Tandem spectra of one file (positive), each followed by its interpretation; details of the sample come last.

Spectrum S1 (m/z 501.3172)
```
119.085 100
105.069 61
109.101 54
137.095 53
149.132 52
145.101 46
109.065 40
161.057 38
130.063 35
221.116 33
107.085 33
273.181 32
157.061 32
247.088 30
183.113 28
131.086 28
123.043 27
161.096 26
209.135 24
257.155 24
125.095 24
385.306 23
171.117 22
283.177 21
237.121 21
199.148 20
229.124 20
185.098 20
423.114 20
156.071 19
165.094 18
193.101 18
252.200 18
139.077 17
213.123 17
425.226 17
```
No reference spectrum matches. No formula scored well. Small ions: 171.117 C13H15+, 145.101 C11H13+, 131.086 C10H11+, 109.101 C8H13+, 105.069 C8H9+. Retention 9.1 min.

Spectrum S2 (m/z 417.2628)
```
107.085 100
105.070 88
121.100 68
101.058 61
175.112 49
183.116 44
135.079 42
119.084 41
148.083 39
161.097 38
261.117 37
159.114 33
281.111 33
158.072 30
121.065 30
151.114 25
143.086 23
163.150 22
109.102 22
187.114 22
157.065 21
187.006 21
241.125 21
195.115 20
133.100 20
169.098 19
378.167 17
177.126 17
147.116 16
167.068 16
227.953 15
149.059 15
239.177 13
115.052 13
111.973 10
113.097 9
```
Peaks explained: 121.100 C9H13+, 107.085 C8H11+, 105.070 C8H9+. Tentative composition C25H37O5+. Retention 9.1 min.

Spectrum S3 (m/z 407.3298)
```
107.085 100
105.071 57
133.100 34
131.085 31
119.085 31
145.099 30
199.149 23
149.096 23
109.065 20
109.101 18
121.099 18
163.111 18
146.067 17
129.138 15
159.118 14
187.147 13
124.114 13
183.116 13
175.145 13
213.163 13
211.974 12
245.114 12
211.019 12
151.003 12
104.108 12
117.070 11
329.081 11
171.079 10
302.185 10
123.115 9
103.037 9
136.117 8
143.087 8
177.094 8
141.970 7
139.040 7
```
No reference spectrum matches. No formula scored well. Small ions: 131.085 C10H11+, 129.138 C7H17N2+, 119.085 C9H11+, 109.101 C8H13+, 107.085 C8H11+. Retention 9.1 min.

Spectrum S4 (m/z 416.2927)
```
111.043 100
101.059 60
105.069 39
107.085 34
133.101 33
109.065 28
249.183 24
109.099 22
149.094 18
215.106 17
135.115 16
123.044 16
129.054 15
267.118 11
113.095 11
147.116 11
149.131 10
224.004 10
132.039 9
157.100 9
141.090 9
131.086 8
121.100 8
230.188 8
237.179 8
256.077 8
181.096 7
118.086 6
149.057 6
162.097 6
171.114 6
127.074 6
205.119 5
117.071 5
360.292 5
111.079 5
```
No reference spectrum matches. No formula scored well. Small ions: 133.101 C10H13+, 131.086 C10H11+, 118.086 C5H12NO2+, 117.071 C9H9+, 109.065 C7H9O+. Retention 9.2 min.

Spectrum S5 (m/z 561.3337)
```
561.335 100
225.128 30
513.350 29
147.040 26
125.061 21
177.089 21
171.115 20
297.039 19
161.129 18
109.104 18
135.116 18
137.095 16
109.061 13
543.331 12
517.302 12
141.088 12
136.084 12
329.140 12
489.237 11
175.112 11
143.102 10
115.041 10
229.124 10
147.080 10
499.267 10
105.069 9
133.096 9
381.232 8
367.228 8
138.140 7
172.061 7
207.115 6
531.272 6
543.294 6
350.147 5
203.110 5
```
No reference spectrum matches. No formula scored well. Small ions: 125.061 C7H9O2+, 105.069 C8H9+. Retention 9.2 min.

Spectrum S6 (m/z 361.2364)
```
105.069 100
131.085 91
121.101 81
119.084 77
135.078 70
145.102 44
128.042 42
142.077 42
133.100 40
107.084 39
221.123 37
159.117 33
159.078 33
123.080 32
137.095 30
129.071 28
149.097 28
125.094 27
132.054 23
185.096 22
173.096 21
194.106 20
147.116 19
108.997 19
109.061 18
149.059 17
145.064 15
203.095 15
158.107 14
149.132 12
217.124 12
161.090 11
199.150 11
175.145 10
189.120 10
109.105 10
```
Assigned ions: 131.085 C10H11+, 121.101 C9H13+, 119.084 C9H11+, 105.069 C8H9+. Likely formula C22H32O4 ([M+H]+, ion C22H33O4+). Retention 9.2 min.

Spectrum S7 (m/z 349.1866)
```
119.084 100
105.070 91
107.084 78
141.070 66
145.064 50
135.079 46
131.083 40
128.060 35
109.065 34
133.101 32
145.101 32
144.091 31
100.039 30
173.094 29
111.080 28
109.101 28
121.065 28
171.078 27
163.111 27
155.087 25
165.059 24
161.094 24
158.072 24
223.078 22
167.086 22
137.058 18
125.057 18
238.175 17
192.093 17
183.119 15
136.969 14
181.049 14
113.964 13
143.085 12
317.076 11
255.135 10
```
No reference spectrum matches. No formula scored well. Small ions: 145.101 C11H13+, 141.070 C11H9+, 133.101 C10H13+, 105.070 C8H9+, 100.039 C4H6NO2+. Retention 9.2 min.

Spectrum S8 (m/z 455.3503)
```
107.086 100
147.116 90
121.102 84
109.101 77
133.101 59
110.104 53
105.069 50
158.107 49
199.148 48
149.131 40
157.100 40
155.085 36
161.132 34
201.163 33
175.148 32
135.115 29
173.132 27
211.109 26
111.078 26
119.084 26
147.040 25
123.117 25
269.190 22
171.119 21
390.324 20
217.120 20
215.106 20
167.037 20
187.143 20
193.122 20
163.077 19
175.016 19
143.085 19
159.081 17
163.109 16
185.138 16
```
Fragment formulas: 147.116 C11H15+, 133.101 C10H13+, 121.102 C9H13+, 109.101 C8H13+, 107.086 C8H11+, 105.069 C8H9+. Tentative composition C30H47O3+. Retention 9.2 min.

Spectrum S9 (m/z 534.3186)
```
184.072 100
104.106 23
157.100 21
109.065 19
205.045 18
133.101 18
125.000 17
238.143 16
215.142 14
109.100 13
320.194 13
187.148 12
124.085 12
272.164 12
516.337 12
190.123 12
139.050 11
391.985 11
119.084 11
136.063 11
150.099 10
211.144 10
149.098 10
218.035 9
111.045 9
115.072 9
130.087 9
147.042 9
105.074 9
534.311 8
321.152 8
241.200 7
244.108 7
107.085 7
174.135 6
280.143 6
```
Fragment formulas: 184.072 C5H15NO4P+, 157.100 C12H13+, 104.106 C5H14NO+. A weak lead: PC 18:2, C26H48NO8P, [M+H]+. Retention 9.3 min.

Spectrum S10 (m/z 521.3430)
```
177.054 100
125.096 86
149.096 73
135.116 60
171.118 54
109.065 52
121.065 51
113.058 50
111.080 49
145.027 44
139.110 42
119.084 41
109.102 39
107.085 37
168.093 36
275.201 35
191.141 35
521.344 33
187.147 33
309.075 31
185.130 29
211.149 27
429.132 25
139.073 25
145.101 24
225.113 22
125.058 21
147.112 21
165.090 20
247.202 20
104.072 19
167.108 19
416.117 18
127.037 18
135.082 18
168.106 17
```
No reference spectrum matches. No formula scored well. Small ions: 147.112 C6H15N2O2+, 145.101 C11H13+, 135.116 C10H15+, 109.102 C8H13+, 107.085 C8H11+. Retention 9.3 min.

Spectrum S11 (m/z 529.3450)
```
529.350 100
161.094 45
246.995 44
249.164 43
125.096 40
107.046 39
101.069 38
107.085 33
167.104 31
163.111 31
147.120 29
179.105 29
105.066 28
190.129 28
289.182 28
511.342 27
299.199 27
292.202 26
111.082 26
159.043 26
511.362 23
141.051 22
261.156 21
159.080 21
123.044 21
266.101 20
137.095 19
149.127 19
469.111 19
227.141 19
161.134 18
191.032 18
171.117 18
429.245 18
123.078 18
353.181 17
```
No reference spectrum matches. No formula scored well. Small ions: 171.117 C13H15+, 149.127 C6H17N2O2+. Retention 9.3 min.

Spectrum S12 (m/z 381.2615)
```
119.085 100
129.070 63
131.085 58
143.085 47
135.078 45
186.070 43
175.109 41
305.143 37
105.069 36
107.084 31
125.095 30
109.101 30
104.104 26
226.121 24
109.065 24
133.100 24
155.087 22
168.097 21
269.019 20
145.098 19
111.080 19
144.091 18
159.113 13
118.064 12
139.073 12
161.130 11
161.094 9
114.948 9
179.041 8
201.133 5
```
Tentative composition C20H38NaO5+. This ion alone may not settle the call. Retention 9.3 min.

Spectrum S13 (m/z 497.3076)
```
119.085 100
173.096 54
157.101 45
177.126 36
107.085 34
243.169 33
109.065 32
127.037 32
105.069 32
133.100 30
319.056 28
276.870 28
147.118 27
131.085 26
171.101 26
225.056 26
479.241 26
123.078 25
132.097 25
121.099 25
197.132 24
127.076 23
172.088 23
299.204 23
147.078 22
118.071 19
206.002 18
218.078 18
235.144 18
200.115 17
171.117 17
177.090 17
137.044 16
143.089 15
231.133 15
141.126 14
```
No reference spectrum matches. No formula scored well. Small ions: 171.117 C13H15+, 157.101 C12H13+, 133.100 C10H13+, 105.069 C8H9+. Retention 9.3 min.

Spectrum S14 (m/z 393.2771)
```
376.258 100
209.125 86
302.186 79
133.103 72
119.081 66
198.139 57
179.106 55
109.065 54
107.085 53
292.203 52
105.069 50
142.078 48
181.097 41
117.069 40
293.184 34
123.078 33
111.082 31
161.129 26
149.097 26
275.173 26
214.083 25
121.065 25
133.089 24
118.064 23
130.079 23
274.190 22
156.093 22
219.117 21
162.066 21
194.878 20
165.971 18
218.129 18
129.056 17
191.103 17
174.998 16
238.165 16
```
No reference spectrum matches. No formula scored well. Small ions: 107.085 C8H11+, 105.069 C8H9+. Retention 9.4 min.

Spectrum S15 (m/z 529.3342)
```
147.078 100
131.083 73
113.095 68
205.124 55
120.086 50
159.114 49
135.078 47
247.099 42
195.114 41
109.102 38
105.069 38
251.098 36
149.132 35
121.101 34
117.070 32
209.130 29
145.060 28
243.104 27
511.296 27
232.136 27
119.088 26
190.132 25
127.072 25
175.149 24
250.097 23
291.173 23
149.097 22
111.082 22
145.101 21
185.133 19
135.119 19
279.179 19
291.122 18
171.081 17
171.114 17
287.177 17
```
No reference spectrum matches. No formula scored well. Small ions: 149.132 C11H17+, 145.101 C11H13+, 121.101 C9H13+, 117.070 C9H9+, 109.102 C8H13+. Retention 9.4 min.

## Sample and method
Sample origin: Oldenlandia diffusa
Acquired on: 6545 Q-TOF LC/MS
Preparation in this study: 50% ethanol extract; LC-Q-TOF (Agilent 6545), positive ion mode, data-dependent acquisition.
Extract: 50% ethanol
Material: herbal medicine (traditional Chinese medicine) extract
Study: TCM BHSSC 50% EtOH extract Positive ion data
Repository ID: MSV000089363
